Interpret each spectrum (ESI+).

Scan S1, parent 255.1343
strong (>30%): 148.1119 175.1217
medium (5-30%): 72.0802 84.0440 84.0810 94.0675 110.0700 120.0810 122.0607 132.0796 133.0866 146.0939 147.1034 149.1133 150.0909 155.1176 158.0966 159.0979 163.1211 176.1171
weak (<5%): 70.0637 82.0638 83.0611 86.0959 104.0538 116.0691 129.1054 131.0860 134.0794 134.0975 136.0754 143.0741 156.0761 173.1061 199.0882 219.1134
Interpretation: C12H19N2O4+; most likely C12H18N2O4 as [M+H]+. No structure assigned. Retention 2.9 min.
Possible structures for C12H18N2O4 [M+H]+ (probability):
- pyrraline, NC(CCCCn1c(C=O)ccc1CO)C(=O)O 0.30
- other 0.70

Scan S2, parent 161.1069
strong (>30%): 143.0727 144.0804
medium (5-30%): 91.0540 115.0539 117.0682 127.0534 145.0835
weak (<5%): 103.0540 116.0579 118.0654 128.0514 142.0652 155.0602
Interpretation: [M+H]+ of C10H12N2, probably Tryptamine, NCCc1c[nH]c2ccccc12. Retention 2.9 min.
Possible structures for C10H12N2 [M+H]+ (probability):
- Tryptamine, NCCc1c[nH]c2ccccc12 0.83
- other 0.17

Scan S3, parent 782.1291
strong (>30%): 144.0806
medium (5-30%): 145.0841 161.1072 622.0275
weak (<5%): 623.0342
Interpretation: Low-mass fragments fit 161.1072 C10H13N2+, 144.0806 C10H10N+. Retention 2.9 min.

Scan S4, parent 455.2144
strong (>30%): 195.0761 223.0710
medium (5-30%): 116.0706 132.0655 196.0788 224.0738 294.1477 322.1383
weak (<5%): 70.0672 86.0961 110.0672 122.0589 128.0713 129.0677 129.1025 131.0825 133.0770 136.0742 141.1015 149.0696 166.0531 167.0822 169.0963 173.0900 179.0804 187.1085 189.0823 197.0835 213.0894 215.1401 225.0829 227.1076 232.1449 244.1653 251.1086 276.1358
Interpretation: Tentative composition C20H31N4O8+. This spectrum alone may not be enough to confirm it. Retention 3.0 min.

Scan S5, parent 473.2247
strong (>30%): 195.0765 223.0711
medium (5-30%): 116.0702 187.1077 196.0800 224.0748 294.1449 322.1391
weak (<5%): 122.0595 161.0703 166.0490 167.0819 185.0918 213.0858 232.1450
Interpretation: Tentative composition C20H33N4O9+. Another ion of the same compound would help confirm this. Retention 3.0 min.

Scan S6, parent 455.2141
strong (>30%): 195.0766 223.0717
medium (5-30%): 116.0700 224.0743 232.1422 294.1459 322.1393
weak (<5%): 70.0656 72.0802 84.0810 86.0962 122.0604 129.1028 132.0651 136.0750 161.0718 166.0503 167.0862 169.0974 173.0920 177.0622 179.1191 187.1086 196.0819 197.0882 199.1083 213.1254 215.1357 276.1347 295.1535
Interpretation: Tentative composition C20H31N4O8+. Another ion of the same compound would help confirm this. Retention 3.0 min.

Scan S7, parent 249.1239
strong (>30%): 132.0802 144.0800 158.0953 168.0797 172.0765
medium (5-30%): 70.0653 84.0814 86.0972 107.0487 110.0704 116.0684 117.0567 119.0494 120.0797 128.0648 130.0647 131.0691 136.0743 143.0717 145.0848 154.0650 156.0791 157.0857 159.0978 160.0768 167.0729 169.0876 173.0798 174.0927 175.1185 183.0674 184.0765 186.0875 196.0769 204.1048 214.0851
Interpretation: Tentative composition C13H17N2O3+. Another ion of the same compound would help confirm this. Retention 3.0 min.

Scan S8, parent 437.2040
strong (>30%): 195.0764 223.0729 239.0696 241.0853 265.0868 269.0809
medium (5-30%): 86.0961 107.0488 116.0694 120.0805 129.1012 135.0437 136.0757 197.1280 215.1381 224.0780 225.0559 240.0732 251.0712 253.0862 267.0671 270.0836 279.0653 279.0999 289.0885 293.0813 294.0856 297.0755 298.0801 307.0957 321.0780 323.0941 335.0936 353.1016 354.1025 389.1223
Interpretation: Reads as metal adduct ion. Retention 3.2 min.

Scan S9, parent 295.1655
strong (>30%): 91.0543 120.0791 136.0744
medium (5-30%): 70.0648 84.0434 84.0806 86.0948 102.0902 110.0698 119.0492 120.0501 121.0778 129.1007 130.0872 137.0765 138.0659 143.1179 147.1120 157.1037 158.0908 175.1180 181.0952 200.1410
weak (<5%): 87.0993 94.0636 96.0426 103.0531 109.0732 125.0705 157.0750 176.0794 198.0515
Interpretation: The ion is C15H23N2O4+. This scan alone may not settle the call. Retention 3.2 min.

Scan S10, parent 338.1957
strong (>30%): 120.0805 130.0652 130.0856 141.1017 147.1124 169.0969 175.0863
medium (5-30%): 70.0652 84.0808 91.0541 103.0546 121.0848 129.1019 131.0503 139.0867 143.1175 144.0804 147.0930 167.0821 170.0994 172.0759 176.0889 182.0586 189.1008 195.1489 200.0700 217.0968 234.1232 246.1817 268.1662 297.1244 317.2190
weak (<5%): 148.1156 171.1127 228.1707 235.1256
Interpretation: Low-mass fragments fit 147.1124 C6H15N2O2+, 141.1017 C7H13N2O+, 130.0856 C6H12NO2+, 130.0652 C9H8N+, 120.0805 C8H10N+. Retention 3.2 min.

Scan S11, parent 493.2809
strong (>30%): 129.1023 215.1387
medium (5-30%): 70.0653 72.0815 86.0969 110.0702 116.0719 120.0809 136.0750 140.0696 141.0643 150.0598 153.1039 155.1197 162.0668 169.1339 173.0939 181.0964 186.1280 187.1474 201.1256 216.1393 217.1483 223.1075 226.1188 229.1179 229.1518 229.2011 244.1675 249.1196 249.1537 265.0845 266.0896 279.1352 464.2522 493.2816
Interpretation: Tentatively O=C1C2c3cc(ccc3OC2c2ccc(O)cc2)C2CC(O)=NCCCN1CCCCNCCCN2 or a related isomer (C28H36N4O4, [M+H]+). This scan alone may not settle the call. Retention 3.5 min.
Possible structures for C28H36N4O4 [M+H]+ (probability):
- O=C1C2c3cc(ccc3OC2c2ccc(O)cc2)C2CC(O)=NCCCN1CCCCNCCCN2 0.31
- O=C1CC2NCCCNCCCCN(CCCN1)C(=O)C=Cc1ccc(O)c(c1)Oc1ccc2cc1 0.11
- O=C1CC2NCCCNCCCCN(CCCN1)C(=O)C1c3c(cccc32)OC1c1ccc(O)cc1 0.10
- O=C1CC2NCCCCNCCCN(CCCN1)C(=O)C1c3cc2ccc3OC1c1ccc(O)cc1 0.05
- other 0.43

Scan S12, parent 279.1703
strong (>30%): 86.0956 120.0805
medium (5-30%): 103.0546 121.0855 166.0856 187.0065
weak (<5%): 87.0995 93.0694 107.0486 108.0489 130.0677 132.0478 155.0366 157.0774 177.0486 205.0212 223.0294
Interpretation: Assigned ions: 166.0856 C9H12NO2+, 120.0805 C8H10N+, 103.0546 C8H7+, 86.0956 C5H12N+. Tentatively H-Phe-Leu-OH, CC(C)CC(NC(=O)C(N)Cc1ccccc1)C(=O)O or a related isomer (C15H22N2O3, [M+H]+). Likely class: Carboxylic acids and derivatives. Retention 3.6 min.

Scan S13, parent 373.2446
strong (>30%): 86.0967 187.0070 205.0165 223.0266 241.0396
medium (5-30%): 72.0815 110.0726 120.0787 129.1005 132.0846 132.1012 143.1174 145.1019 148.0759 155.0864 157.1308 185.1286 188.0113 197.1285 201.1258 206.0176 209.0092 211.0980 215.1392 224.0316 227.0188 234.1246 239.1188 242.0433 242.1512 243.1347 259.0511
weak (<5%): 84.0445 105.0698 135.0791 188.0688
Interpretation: The ion is C17H33N4O5+. This scan alone may not settle the call. Some main peaks are unassigned, so the spectrum may be mixed. Retention 3.6 min.

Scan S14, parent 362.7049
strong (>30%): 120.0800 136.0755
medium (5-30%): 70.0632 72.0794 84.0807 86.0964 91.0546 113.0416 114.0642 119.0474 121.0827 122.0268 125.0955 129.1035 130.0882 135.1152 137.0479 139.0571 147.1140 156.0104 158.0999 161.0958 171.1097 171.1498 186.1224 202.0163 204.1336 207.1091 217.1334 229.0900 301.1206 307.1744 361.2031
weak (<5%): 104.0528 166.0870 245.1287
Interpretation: Low-mass fragments fit 136.0755 C8H10NO+, 125.0955 C8H13O+, 91.0546 C7H7+, 86.0964 C5H12N+, 84.0807 C5H10N+. Retention 3.6 min.

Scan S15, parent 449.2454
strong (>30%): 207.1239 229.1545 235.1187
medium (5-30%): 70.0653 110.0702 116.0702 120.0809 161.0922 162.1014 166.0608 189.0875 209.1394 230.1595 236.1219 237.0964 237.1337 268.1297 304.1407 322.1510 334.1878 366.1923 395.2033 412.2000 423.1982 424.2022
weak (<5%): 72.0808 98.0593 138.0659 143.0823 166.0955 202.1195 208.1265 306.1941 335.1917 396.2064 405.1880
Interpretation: Reads as magnesium adduct ion (MgC17H37N4O8+). Retention 3.9 min.

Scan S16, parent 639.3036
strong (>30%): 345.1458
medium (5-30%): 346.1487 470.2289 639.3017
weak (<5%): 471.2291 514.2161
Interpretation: C33H43N4O9+; most likely C33H42N4O9 as [M+H]+. No structure assigned. Retention 4.4 min.

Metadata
Organism: Acinonyx jubatus
Instrument: maXis
Study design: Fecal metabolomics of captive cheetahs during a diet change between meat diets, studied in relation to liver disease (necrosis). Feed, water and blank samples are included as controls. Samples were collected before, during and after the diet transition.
Run details: material: feces; method: C18 positive ESI maXis; treatment: original diet (Special Beef); health: healthy
Project: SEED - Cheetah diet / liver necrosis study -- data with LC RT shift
